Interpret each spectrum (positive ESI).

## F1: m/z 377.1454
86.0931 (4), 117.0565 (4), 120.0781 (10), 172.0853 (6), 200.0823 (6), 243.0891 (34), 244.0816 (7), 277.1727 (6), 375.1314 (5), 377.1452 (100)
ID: Tentative composition C17H21N4O6+. RT = 235 s

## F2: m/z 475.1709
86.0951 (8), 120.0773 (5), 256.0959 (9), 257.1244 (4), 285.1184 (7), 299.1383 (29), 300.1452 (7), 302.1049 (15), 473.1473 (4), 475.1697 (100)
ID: Mass differences fit C6H8O6 to 299.1383. By mass alone: 86.0951 C5H12N+. Commonly read as 86.0951 (leucine or isoleucine immonium), though other structures fit. RT = 284 s

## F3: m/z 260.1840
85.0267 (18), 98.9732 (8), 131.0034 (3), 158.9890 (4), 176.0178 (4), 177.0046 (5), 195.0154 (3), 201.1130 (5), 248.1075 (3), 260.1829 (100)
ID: Tentative composition C13H26NO4+. RT = 255 s

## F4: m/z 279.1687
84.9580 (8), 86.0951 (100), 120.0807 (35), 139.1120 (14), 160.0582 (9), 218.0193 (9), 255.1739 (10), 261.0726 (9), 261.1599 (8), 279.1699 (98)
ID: Ion C15H23N2O3+, likely [M+H]+ of C15H22N2O3; structure open. Class: Carboxylic acids and derivatives. RT = 248 s.
Fragment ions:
  86.0951 C5H12N+
  120.0807 C8H10N+
  279.1699 precursor

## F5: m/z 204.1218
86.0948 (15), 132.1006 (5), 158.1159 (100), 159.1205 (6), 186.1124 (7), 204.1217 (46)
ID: Tentative composition C9H18NO4+. Class: Carboxylic acids and derivatives. This scan alone may not settle the call. RT = 244 s.
Fragment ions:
  86.0948 C5H12N+
  132.1006 C6H14NO2+
  158.1159 C8H16NO2+
  204.1217 precursor

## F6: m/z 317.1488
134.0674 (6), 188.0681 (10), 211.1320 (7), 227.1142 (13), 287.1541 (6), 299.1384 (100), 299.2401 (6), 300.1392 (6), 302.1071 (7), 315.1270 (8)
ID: Ion C17H21N2O4+, likely [M+H]+ of C17H20N2O4; structure open. RT = 304 s.
Fragment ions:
  188.0681 C11H10NO2+
  227.1142 C14H15N2O+
  299.1384 C17H19N2O3+

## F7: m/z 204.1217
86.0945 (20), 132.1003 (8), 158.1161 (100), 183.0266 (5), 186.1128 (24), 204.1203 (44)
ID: Tentative composition C9H18NO4+. This scan alone may not settle the call. RT = 245 s.
Fragment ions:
  86.0945 C5H12N+
  132.1003 C6H14NO2+
  158.1161 C8H16NO2+
  204.1203 precursor

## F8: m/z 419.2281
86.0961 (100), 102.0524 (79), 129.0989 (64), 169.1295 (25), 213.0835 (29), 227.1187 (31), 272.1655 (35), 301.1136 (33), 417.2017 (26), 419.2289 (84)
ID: By mass alone: 86.0961 C5H12N+. Commonly read as 86.0961 (leucine or isoleucine immonium), though other structures fit. RT = 243 s

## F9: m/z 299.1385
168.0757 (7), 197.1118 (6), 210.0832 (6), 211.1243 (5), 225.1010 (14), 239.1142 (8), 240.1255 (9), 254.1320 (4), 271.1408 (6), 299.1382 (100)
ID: Ion C17H19N2O3+, likely [M+H]+ of C17H18N2O3; structure open. RT = 278 s

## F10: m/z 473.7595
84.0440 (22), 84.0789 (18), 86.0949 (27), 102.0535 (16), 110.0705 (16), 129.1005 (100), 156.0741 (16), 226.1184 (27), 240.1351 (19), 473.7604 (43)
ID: By mass alone: 102.0535 C4H8NO2+, 86.0949 C5H12N+, 84.0789 C5H10N+, 84.0440 C4H6NO+. Commonly read as 86.0949 (leucine or isoleucine immonium), 84.0789 (lysine or pipecolate immonium), 84.0440 (glutamate or glutamine fragment), though other structures fit. RT = 248 s

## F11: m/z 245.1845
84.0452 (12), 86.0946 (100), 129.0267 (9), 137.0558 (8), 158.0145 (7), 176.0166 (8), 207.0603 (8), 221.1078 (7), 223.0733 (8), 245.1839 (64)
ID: Ion C12H25N2O3+, likely [M+H]+ of C12H24N2O3; structure open. Class: Carboxylic acids and derivatives. RT = 222 s.
Fragment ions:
  86.0946 C5H12N+
  245.1839 precursor
Ranked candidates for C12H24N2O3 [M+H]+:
  Leucylleucine, CC(C)CC(N)C(=O)NC(CC(C)C)C(=O)O, p=0.23
  H-Leu-Ile-OH, CCC(C)C(NC(=O)C(N)CC(C)C)C(=O)O, p=0.07
  something else, p=0.70

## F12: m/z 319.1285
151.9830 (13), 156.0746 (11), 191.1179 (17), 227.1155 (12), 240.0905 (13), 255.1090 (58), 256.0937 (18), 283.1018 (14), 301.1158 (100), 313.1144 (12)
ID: Tentative composition C16H19N2O5+. RT = 285 s.
Fragment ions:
  227.1155 C14H15N2O+
  255.1090 C15H15N2O2+
  256.0937 C15H14NO3+
  301.1158 C16H17N2O4+

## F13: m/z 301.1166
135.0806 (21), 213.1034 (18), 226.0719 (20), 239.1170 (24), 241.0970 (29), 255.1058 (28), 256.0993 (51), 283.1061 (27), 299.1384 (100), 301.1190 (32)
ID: Tentative composition C16H17N2O4+. RT = 273 s

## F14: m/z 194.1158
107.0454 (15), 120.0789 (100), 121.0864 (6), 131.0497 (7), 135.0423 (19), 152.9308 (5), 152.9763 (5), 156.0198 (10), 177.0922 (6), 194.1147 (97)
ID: Tentatively Ethyl L-phenylalanate, CCOC(=O)C(N)Cc1ccccc1 (C11H15NO2, [M+H]+). RT = 237 s.
Fragment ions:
  120.0789 C8H10N+
  135.0423 C8H7O2+
  194.1147 precursor
Ranked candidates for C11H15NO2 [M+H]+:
  Ethyl L-phenylalanate, CCOC(=O)C(N)Cc1ccccc1, p=0.60
  something else, p=0.40

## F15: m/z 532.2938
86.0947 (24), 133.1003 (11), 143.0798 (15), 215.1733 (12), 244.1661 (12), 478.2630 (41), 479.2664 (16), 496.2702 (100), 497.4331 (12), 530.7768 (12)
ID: Tentative composition C26H46NO8S+. This scan alone may not settle the call. RT = 301 s.
Fragment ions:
  86.0947 C5H12N+
  133.1003 C10H13+
  244.1661 C16H22NO+
  496.2702 C26H42NO6S+
Ranked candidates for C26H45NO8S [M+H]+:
  CCC12CCC(O)CC1C(O)C(O)C1C3CCC(C(C)CCC(=O)NCCS(=O)(=O)O)C3C(O)CC12, p=0.16
  CC(CC(O)C(=O)NCCS(=O)(=O)O)C1CC(O)C2C3C(O)CC4CC(O)CCC4(C)C3CCC12C, p=0.08
  CC(CCC(=O)NCCS(=O)(=O)O)C1CCC2C3C(O)CC4C(O)C(O)CCC4(C)C3CC(O)C12C, p=0.05
  something else, p=0.71

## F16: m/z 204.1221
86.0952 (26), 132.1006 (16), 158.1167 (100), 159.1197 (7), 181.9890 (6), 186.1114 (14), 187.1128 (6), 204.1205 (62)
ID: Tentative composition C9H18NO4+. Class: Carboxylic acids and derivatives. This scan alone may not settle the call. RT = 248 s.
Fragment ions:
  86.0952 C5H12N+
  132.1006 C6H14NO2+
  158.1167 C8H16NO2+
  186.1114 C9H16NO3+
  204.1205 precursor

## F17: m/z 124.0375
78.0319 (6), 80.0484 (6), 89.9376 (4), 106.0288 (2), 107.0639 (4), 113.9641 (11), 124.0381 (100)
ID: Mass differences fit CO2 to 80.0484, CH2O2 to 78.0319. By mass alone: 80.0484 C5H6N+. RT = 242 s

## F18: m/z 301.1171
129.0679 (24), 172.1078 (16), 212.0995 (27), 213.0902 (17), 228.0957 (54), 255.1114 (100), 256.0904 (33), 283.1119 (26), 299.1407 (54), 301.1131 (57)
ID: Ion C16H17N2O4+, likely [M+H]+ of C16H16N2O4; structure open. RT = 283 s

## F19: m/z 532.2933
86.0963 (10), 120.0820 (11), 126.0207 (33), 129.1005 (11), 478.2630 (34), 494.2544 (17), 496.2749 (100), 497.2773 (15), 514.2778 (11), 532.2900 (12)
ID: Tentative composition C26H46NO8S+. RT = 300 s

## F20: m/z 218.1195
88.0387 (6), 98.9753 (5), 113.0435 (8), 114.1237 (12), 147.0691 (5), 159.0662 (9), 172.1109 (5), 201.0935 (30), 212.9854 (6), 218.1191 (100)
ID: Tentative composition C10H20NO2S+. This spectrum alone may not be enough to confirm it. RT = 296 s.
Fragment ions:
  88.0387 C3H6NO2+
  201.0935 C10H17O2S+
  218.1191 precursor
Ranked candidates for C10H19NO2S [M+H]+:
  2-hexyl-1,3-thiazolidine-4-carboxylic acid, CCCCCCC1NC(C(=O)O)CS1, p=0.24
  something else, p=0.76

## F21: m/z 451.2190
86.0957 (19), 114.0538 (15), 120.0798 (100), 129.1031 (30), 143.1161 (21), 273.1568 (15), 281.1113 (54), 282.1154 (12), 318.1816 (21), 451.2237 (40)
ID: Tentative composition C21H31N4O7+. This scan alone may not settle the call. RT = 262 s.
Fragment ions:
  86.0957 C5H12N+
  114.0538 C5H8NO2+
  120.0798 C8H10N+
  143.1161 C7H15N2O+
  273.1568 C16H21N2O2+
  281.1113 C13H17N2O5+

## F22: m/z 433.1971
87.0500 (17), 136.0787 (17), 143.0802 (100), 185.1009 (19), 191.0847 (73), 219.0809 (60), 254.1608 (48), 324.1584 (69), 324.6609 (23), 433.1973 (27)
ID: No confident match or formula. RT = 223 s

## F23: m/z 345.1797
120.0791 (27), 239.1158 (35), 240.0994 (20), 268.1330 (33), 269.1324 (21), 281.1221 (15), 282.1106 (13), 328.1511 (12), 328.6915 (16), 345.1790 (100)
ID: Tentative composition C19H25N2O4+. RT = 242 s

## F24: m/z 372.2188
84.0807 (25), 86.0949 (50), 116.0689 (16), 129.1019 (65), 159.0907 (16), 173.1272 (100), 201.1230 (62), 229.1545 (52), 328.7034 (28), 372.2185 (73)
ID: By mass alone: 129.1019 C6H13N2O+, 116.0689 C5H10NO2+, 86.0949 C5H12N+, 84.0807 C5H10N+. Commonly read as 86.0949 (leucine or isoleucine immonium), 84.0807 (lysine or pipecolate immonium), though other structures fit. RT = 224 s

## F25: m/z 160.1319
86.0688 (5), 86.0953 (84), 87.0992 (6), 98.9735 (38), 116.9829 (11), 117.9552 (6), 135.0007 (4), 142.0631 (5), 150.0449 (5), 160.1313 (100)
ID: Tentative composition C8H18NO2+. This scan alone may not settle the call. RT = 222 s.
Fragment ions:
  86.0953 C5H12N+
  160.1313 precursor

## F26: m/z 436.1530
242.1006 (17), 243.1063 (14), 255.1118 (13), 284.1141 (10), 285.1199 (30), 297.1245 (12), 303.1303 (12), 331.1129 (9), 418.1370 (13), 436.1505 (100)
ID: Tentative formulas, best first: C20H26N3O6S+ (score 0.24, explains 96%). RT = 268 s

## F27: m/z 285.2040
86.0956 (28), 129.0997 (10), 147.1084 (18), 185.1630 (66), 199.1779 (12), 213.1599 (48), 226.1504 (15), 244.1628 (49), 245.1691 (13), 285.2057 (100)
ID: By mass alone: 86.0956 C5H12N+. Commonly read as 86.0956 (leucine or isoleucine immonium), though other structures fit. RT = 228 s

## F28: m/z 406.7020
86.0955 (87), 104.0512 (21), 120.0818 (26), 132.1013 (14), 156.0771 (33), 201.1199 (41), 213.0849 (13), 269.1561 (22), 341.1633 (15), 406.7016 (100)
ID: By mass alone: 132.1013 C6H14NO2+, 86.0955 C5H12N+. Commonly read as 86.0955 (leucine or isoleucine immonium), though other structures fit. RT = 254 s

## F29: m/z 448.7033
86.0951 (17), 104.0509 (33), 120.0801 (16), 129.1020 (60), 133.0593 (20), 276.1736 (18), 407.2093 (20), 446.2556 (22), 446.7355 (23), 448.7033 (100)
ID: By mass alone: 129.1020 C6H13N2O+, 120.0801 C8H10N+, 86.0951 C5H12N+. Commonly read as 120.0801 (phenylalanine immonium), 86.0951 (leucine or isoleucine immonium), though other structures fit. RT = 257 s

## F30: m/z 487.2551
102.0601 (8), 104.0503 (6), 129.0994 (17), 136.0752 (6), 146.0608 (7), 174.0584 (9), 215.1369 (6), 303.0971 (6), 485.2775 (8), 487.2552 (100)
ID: By mass alone: 136.0752 C8H10NO+. Commonly read as 136.0752 (tyrosine immonium), though other structures fit. RT = 221 s

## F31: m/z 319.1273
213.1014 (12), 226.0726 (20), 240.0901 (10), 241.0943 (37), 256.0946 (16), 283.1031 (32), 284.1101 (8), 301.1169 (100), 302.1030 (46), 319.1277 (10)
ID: Ion C16H19N2O5+, likely [M+H]+ of C16H18N2O5; structure open. RT = 274 s.
Fragment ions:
  213.1014 C13H13N2O+
  226.0726 C13H10N2O2+•
  241.0943 C14H13N2O2+
  256.0946 C15H14NO3+
  283.1031 C16H15N2O3+
  301.1169 C16H17N2O4+
  319.1277 precursor

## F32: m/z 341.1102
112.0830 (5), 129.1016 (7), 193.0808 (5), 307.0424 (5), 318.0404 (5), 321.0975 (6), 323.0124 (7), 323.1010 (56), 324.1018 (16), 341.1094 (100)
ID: Composition C16H18N2NaO5+; not identified further. This ion alone may not settle the call. RT = 272 s

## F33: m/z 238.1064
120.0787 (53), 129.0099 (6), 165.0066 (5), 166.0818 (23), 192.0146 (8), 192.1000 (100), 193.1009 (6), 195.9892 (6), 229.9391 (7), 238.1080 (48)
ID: Tentative composition C12H16NO4+. This spectrum alone may not be enough to confirm it. RT = 260 s.
Fragment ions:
  120.0787 C8H10N+
  192.1000 C11H14NO2+
  238.1080 precursor
Ranked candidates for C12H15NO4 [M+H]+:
  N-lactoyl-phenylalanine, CC(O)C(=O)NC(Cc1ccccc1)C(=O)O, p=0.13
  something else, p=0.87

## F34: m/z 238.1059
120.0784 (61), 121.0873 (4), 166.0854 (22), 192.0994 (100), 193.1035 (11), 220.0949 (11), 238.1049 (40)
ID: Tentative composition C10H17NNaO4+. This ion alone may not settle the call. RT = 259 s

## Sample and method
Species: Mus musculus
Instrument: Bruker impact HD (Q-TOF)
Preparation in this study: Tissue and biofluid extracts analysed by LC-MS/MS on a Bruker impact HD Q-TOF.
Sample metadata: time: embryonic day 17.5
Dataset: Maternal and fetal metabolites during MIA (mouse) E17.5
